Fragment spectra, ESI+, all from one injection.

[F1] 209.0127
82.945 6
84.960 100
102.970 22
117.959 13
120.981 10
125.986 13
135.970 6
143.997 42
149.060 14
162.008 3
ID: Reads as inorganic or metal-containing ion. Elutes at 7.7 min.

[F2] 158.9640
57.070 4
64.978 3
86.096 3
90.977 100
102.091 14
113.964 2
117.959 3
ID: Reads as inorganic or metal-containing ion. Elutes at 7.8 min.

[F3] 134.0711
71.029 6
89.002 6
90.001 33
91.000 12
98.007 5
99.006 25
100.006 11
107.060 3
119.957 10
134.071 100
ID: Tentative composition C7H8N3+. This spectrum alone may not be enough to confirm it. Elutes at 7.6 min.

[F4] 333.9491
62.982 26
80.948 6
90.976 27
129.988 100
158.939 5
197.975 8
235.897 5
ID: Reads as inorganic or metal-containing ion. Elutes at 7.6 min.

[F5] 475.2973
57.070 18 C4H9+
135.003 8
145.187 6
251.046 75 C12H12O4P+
307.108 64 C16H20O4P+ (loss of C12H24)
342.918 6
363.172 100 C20H28O4P+ (loss of C8H16)
364.176 7
419.237 10 C24H36O4P+ (loss of C4H8)
ID: [M+H]+ of C28H43O4P; best candidate, uncertain: bis(2,4-ditert-butylphenyl) hydrogen phosphate, CC(C)(C)c1ccc(OP(=O)(O)Oc2ccc(C(C)(C)C)cc2C(C)(C)C)c(C(C)(C)C)c1. Likely class: Organic phosphoric acids and derivatives. Elutes at 7.6 min.
Possible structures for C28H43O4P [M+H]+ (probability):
- 0.58 bis(2,4-ditert-butylphenyl) hydrogen phosphate, CC(C)(C)c1ccc(OP(=O)(O)Oc2ccc(C(C)(C)C)cc2C(C)(C)C)c(C(C)(C)C)c1
- 0.42 none of these

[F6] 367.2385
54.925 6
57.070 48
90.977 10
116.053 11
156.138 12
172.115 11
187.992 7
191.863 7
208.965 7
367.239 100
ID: Tentative formulas, best first: C23H31N2O2+, score 0.13. Elutes at 7.5 min.

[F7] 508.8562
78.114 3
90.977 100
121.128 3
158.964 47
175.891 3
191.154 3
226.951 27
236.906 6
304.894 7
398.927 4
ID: Reads as inorganic or metal-containing ion. Elutes at 7.7 min.

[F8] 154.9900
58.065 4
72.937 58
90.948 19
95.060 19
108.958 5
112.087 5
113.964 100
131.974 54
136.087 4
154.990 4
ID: Reads as inorganic or metal-containing ion. Elutes at 7.4 min.

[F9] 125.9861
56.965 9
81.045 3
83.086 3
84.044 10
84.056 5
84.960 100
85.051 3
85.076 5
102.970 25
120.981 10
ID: Reads as calcium adduct ion (CaC3H4NO2+). Elutes at 7.5 min.

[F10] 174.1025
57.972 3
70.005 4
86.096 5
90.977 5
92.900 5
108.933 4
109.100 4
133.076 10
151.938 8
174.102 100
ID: Tentative composition C10H12N3+. Elutes at 7.4 min.

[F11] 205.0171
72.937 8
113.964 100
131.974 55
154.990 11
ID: Reads as inorganic or metal-containing ion. Elutes at 7.8 min.

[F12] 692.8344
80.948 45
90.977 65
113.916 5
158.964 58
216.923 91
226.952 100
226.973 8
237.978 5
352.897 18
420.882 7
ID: Reads as inorganic or metal-containing ion. Elutes at 7.9 min.

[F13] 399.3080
57.070 24 C4H9+
71.086 14 C5H11+
101.060 18 C5H9O2+
111.044 13 C6H7O2+
121.065 7 C8H9O+
129.055 12 C6H9O3+
147.065 16 C6H11O4+
199.073 14
271.154 13
399.308 100 C21H44NaO5+ (precursor)
ID: C21H44NaO5+; most likely C21H44O5 as [M+Na]+. No structure assigned. This ion alone may not settle the call. Elutes at 7.4 min.

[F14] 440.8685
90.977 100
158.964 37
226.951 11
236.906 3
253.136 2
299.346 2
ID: Reads as inorganic or metal-containing ion. Elutes at 7.5 min.

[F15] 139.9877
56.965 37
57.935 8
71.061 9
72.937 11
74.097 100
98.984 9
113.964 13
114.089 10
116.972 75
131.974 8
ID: Reads as inorganic or metal-containing ion. Elutes at 7.4 min.

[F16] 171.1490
55.055 3
62.982 5
72.045 49 C3H6NO+ (loss of C6H13N)
83.086 16 C6H11+ (loss of C3H8N2O)
88.953 13
89.071 87 C3H9N2O+ (loss of C6H10)
140.053 9
148.977 7
154.123 3
171.149 100 C9H19N2O+ (precursor)
ID: C9H19N2O+; most likely C9H18N2O as [M+H]+. No structure assigned. Elutes at 7.5 min.
Possible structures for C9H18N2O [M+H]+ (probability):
- 0.27 3-Cyclohexyl-1,1-dimethylurea, CN(C)C(=O)NC1CCCCC1
- 0.73 none of these

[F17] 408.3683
57.070 26 C4H9+
71.086 20 C5H11+
85.101 11 C6H13+
89.060 100
90.977 23
133.086 40
151.096 5 C6H15O4+
177.112 6
195.123 44 C8H19O5+
391.341 28 C22H47O5+ (loss of NH3)
ID: Tentatively 2-[2-[2-(2-tetradecoxyethoxy)ethoxy]ethoxy]ethanol, CCCCCCCCCCCCCCOCCOCCOCCOCCO or a related isomer (C22H46O5, [M+NH4]+). Likely class: Organooxygen compounds. Elutes at 7.8 min.
Possible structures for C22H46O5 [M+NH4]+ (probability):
- 0.68 2-[2-[2-(2-tetradecoxyethoxy)ethoxy]ethoxy]ethanol, CCCCCCCCCCCCCCOCCOCCOCCOCCO
- 0.32 none of these

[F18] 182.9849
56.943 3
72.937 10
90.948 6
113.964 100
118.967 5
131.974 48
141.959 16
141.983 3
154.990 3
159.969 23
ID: Reads as inorganic or metal-containing ion. Elutes at 7.7 min.

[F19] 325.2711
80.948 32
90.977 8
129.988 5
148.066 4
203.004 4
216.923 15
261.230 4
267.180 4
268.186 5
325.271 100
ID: Ion formula C18H38NaO3+; adduct and structure open. This ion alone may not settle the call. Elutes at 7.8 min.

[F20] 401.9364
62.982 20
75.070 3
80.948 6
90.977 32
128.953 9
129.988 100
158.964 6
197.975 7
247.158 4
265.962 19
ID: Reads as inorganic or metal-containing ion. Elutes at 7.6 min.

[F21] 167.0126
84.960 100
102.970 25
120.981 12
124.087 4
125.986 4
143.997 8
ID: Reads as inorganic or metal-containing ion. Elutes at 7.4 min.

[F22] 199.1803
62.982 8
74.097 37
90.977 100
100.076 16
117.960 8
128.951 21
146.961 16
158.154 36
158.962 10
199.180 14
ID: Tentative composition C11H23N2O+. Much of the strong signal is not assigned to this ion. Elutes at 7.8 min.

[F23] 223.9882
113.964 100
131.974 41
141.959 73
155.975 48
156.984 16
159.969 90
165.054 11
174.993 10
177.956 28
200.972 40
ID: Reads as inorganic or metal-containing ion. Elutes at 7.7 min.

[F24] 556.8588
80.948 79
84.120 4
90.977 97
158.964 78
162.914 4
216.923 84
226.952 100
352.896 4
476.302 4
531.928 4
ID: Reads as inorganic or metal-containing ion. Elutes at 7.6 min.

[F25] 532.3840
57.070 38 C4H9+ (*C(C)(C)C)
89.060 100
121.065 39 C8H9O+
133.086 54
165.090 12 C10H13O2+
177.112 10
233.190 10 C16H25O+ (*CCOc1ccc(C(C)(C)CC(C)(C)C)cc1)
277.216 33 C18H29O2+ (*CCOCCOc1ccc(C(C)(C)CC(C)(C)C)cc1)
396.214 8
403.233 30 C20H35O8+ (*c1ccc(OCCOCCOCCOCCOCCOCCOCCO)cc1)
ID: Likely CC(C)(C)CC(C)(C)c1ccc(OCCOCCOCCOCCOCCOCCOCCO)cc1 (C28H50O8, [M+NH4]+). Likely class: Benzene and substituted derivatives. Elutes at 7.8 min.
Possible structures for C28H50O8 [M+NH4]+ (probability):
- 0.76 CC(C)(C)CC(C)(C)c1ccc(OCCOCCOCCOCCOCCOCCOCCO)cc1
- 0.24 none of these

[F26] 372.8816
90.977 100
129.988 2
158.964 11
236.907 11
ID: Reads as inorganic or metal-containing ion. Elutes at 7.8 min.

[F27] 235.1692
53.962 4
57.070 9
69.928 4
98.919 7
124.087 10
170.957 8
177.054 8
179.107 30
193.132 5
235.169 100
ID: Ion formula C15H23O2+; adduct and structure open. A better scan would help confirm this. Elutes at 7.8 min.

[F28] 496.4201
57.070 22 C4H9+
71.086 27 C5H11+
89.060 100
90.977 7
133.086 50
177.113 11
283.174 7 C12H27O7+
388.709 5
433.096 5
479.397 6
ID: Tentatively 3,6,9,12,15,18-Hexaoxadotriacontan-1-ol, CCCCCCCCCCCCCCOCCOCCOCCOCCOCCOCCO or a related isomer (C26H54O7, [M+NH4]+). Likely class: Organooxygen compounds. Elutes at 7.7 min.
Possible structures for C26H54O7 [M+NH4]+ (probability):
- 0.57 3,6,9,12,15,18-Hexaoxadotriacontan-1-ol, CCCCCCCCCCCCCCOCCOCCOCCOCCOCCOCCO
- 0.43 none of these

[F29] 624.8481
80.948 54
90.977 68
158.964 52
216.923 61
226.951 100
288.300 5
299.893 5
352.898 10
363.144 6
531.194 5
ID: Reads as inorganic or metal-containing ion. Elutes at 7.5 min.

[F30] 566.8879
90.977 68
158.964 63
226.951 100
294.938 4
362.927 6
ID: Reads as inorganic or metal-containing ion. Elutes at 7.7 min.

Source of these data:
Instrument: Q Exactive
Study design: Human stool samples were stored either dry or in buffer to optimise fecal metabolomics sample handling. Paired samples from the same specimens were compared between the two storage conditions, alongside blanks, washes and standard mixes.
Run type: blank
Method: C18 RP UHPLC positive, Q Exactive
Study: Neurogerm Core buffer-stored samples.
